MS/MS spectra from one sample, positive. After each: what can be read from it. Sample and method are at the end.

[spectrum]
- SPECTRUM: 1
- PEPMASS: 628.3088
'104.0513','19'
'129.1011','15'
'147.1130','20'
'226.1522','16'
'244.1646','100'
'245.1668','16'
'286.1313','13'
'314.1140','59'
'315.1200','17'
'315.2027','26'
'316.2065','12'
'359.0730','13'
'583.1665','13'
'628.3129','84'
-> Likely formula C27H45N7O8S ([M+H]+, ion C27H46N7O8S+). Class: Polypeptides. A better scan would help confirm this. tR 131 s.
Candidates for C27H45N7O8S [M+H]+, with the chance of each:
  0.16 CSCCC(NC(=O)C(C)NC(=O)C1CCC(=O)N1)C(=O)NC(C)C(=O)N1CCCC1C(=O)NC(CCCCN)C(=O)O (in silico)
  0.84 other
Peak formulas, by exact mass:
  147.1130 = C6H15N2O2+
  226.1522 = C6H20N5O4+
  244.1646 = C11H22N3O3+
  359.0730 = C11H15N6O6S+
  628.3129 = precursor

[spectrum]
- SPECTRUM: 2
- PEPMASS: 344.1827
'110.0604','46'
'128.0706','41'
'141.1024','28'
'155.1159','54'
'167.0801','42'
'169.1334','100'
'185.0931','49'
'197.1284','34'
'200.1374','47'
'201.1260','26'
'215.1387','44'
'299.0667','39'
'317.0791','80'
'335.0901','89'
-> Likely formula C15H25N3O6 ([M+H]+, ion C15H26N3O6+). A better scan would help confirm this. tR 133 s.
Candidates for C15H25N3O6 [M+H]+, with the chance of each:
  0.31 Asp-Ile-Pro, CCC(C)C(NC(=O)C(N)CC(=O)O)C(=O)N1CCCC1C(=O)O
  0.03 Asp-Leu-Pro, CC(C)CC(NC(=O)C(N)CC(=O)O)C(=O)N1CCCC1C(=O)O
  0.66 other
Peak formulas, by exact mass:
  110.0604 = C6H8NO+
  128.0706 = C6H10NO2+
  141.1024 = C7H13N2O+
  167.0801 = C8H11N2O2+
  169.1334 = C9H17N2O+
  185.0931 = C8H13N2O3+
  197.1284 = C10H17N2O2+
  200.1374 = C9H18N3O2+
  215.1387 = C10H19N2O3+

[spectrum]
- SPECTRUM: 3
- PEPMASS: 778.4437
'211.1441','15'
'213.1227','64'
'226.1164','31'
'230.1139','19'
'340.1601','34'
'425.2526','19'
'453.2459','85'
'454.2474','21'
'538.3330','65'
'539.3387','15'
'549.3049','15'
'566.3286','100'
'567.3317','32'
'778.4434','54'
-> [M+H]+ of C36H59N9O10; a weak lead is CCC(C)C(NC(=O)C(CC(N)=O)NC(=O)C(CCC(N)=O)NC(=O)C1CCCN1C(=O)C(N)CC(C)C)C(=O)N1CCCC1C(=O)N1CCCC1C(=O)O or something close to it. tR 210 s.
Candidates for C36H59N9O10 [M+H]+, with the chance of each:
  0.41 CCC(C)C(NC(=O)C(CC(N)=O)NC(=O)C(CCC(N)=O)NC(=O)C1CCCN1C(=O)C(N)CC(C)C)C(=O)N1CCCC1C(=O)N1CCCC1C(=O)O
  0.59 other
Peak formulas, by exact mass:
  211.1441 = C11H19N2O2+
  778.4434 = precursor

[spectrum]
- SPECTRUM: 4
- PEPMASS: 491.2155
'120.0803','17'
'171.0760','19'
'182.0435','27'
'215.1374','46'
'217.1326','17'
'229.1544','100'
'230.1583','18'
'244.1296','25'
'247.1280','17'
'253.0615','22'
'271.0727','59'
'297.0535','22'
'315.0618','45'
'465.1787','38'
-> Likely formula C20H34N4O8S ([M+H]+, ion C20H35N4O8S+). A better scan would help confirm this. tR 127 s.
Peak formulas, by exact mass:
  120.0803 = C8H10N+
  171.0760 = C7H11N2O3+
  215.1374 = C10H19N2O3+
  217.1326 = C13H17N2O+
  229.1544 = C11H21N2O3+
  244.1296 = C10H18N3O4+
  297.0535 = C7H13N4O7S+

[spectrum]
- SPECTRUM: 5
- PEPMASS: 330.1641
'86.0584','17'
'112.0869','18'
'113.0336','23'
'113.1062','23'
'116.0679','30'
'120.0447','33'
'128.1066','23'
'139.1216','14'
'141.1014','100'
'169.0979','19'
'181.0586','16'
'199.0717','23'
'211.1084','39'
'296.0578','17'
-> Fragments with one fitting formula: 113.1062 C6H13N2+, 86.0584 C4H8NO+. Formula: undetermined. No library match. tR 144 s.

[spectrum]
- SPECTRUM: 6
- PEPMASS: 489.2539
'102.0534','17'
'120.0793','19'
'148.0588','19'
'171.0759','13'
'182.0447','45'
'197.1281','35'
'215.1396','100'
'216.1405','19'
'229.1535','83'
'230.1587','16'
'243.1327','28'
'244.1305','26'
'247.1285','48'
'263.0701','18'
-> Fragments with one fitting formula: 102.0534 C4H8NO2+. Formula: undetermined. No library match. tR 115 s.

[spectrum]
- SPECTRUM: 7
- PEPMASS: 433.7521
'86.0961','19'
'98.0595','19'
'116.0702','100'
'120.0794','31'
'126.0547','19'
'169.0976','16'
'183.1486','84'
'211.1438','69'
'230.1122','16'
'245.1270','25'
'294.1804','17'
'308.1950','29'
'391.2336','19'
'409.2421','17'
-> Fragments with one fitting formula: 116.0702 C5H10NO2+, 86.0961 C5H12N+. Formula: undetermined. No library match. tR 204 s.

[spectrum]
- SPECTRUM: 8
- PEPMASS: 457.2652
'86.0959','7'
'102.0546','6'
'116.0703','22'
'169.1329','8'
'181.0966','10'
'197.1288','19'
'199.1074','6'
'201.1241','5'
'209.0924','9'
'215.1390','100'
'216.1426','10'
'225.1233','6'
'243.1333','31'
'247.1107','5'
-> Ion formula probably C21H37N4O7+. A better scan would help confirm this. tR 190 s.
Peak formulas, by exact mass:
  86.0959 = C5H12N+
  102.0546 = C4H8NO2+
  116.0703 = C5H10NO2+
  169.1329 = C9H17N2O+
  181.0966 = C9H13N2O2+
  197.1288 = C10H17N2O2+
  199.1074 = C9H15N2O3+
  201.1241 = C9H17N2O3+
  209.0924 = C10H13N2O3+
  215.1390 = C10H19N2O3+
  225.1233 = C11H17N2O3+
  243.1333 = C11H19N2O4+

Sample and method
Source given for the study: environmental samples
Instrument: maXis
Preparation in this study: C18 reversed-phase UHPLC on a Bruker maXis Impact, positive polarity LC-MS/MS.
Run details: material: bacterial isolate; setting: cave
Title: Cave Bacteria Metabolic Profiling
